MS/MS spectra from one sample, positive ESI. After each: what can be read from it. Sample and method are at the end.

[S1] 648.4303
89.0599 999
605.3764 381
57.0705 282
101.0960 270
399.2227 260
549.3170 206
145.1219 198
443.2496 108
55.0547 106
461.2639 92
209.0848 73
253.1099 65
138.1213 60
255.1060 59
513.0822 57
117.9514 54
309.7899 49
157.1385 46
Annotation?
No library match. No formula scored well. Fragments with one fitting formula: 145.1219 C8H17O2+, 101.0960 C6H13O+, 89.0599 C4H9O2+, 57.0705 C4H9+, 55.0547 C4H7+. tR 15.7 min.

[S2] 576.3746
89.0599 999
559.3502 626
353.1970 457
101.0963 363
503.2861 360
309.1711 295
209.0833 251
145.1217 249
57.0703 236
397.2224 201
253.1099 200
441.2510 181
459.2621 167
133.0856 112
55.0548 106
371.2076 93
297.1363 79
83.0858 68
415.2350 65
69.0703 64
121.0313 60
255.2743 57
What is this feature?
Ion C26H58NO10S+, likely [M+NH4]+ of C26H54O10S; structure open. Confidence 0.81. tR 15.7 min.
Assigned peaks: 559.3502 C26H55O10S+ (NH3 lost); 503.2861 C22H47O10S+ (C4H11N lost); 459.2621 C20H43O9S+; 415.2350 C18H39O8S+; 371.2076 C16H35O7S+; 309.1711 C14H29O5S+; 297.1363 C12H25O6S+; 253.1099 C10H21O5S+; 209.0833 C8H17O4S+; 145.1217 C8H17O2+; 133.0856 C6H13O3+; 121.0313 C4H9O2S+; 101.0963 C6H13O+; 89.0599 C4H9O2+; 83.0858 C6H11+; 69.0703 C5H9+; 57.0703 C4H9+; 55.0548 C4H7+

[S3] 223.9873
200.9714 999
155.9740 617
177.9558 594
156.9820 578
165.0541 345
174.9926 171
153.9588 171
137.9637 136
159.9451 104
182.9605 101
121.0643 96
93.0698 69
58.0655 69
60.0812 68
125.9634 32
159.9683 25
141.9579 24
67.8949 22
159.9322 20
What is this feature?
Reads as inorganic or metal-containing ion. Confidence 0.80. tR 15.8 min.

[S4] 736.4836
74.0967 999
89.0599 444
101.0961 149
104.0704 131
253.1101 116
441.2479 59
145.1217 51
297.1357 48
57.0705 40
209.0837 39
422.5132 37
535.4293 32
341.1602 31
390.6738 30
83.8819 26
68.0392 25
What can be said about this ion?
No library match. No formula scored well. Fragments with one fitting formula: 104.0704 C4H10NO2+, 101.0961 C6H13O+, 89.0599 C4H9O2+, 74.0967 C4H12N+. tR 15.8 min.

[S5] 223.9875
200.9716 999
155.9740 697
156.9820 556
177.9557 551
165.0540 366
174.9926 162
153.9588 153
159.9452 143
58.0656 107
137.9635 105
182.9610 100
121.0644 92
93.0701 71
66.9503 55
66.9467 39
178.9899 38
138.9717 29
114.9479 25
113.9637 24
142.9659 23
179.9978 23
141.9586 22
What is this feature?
Reads as inorganic or metal-containing ion. Confidence 0.80. tR 15.9 min.

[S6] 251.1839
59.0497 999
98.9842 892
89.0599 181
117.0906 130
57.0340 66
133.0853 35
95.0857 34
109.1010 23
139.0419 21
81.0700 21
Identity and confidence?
Tentatively Tetrapropylene glycol, CC(O)COC(C)COC(C)COC(C)CO or a related isomer (C12H26O5, [M+H]+). Confidence 0.51. tR 15.8 min.
Assigned peaks: 117.0906 C6H13O2+; 89.0599 C4H9O2+; 59.0497 C3H7O+; 57.0340 C3H5O+
Chance of each structure for C12H26O5 [M+H]+: Tetrapropylene glycol, CC(O)COC(C)COC(C)COC(C)CO (0.41); 3-[3-[3-(3-hydroxypropoxy)propoxy]propoxy]propan-1-ol, OCCCOCCCOCCCOCCCO (0.10); CC(O)COCC(C)OC(C)COCC(C)O (0.06); CC(O)COC(C)COCC(C)OCC(C)O (0.06); 1-[2-[2-(2-hydroxypropoxy)propoxy]propoxy]propan-2-ol, CC(O)COCC(C)OCC(C)OCC(C)O (0.06); something else (0.31)

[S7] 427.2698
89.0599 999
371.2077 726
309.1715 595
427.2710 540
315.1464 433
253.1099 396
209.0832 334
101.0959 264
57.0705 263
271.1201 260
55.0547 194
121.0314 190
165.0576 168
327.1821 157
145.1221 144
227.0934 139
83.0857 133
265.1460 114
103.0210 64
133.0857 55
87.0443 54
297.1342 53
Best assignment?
Ion C20H43O7S+, likely [M+H]+ of C20H42O7S; structure open. Confidence 0.81. tR 15.7 min.
Assigned peaks: 427.2710 precursor; 371.2077 C16H35O7S+ (C4H8 lost); 327.1821 C14H31O6S+; 315.1464 C12H27O7S+; 309.1715 C14H29O5S+; 271.1201 C10H23O6S+; 265.1460 C12H25O4S+; 253.1099 C10H21O5S+; 227.0934 C8H19O5S+; 209.0832 C8H17O4S+; 165.0576 C6H13O3S+; 145.1221 C8H17O2+; 133.0857 C6H13O3+; 121.0314 C4H9O2S+; 103.0210 C4H7OS+; 101.0959 C6H13O+; 89.0599 C4H9O2+; 87.0443 C4H7O2+; 83.0857 C6H11+; 57.0705 C4H9+; 55.0547 C4H7+
Chance of each structure for C20H42O7S [M+H]+: CCCCOCCOCCOCCS(=O)CCOCCOCCOCCCC (in silico) (0.11); something else (0.89)

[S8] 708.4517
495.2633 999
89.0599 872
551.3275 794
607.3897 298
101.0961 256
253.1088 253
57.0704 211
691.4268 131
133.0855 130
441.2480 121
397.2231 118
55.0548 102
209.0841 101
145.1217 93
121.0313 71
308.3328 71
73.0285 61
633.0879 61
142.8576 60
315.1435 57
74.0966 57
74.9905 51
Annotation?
Best ion formula, uncertain: C32H70NO13S+. A better scan would help confirm this. tR 15.7 min.

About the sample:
Species: Lutibacter oceani
Instrument: Q Exactive Plus
Preparation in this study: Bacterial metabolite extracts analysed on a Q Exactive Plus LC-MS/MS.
This injection: setting: Wadden Sea isolate; material: bacterial metabolite extract
Project: microbeMASST submission MPI Bremen
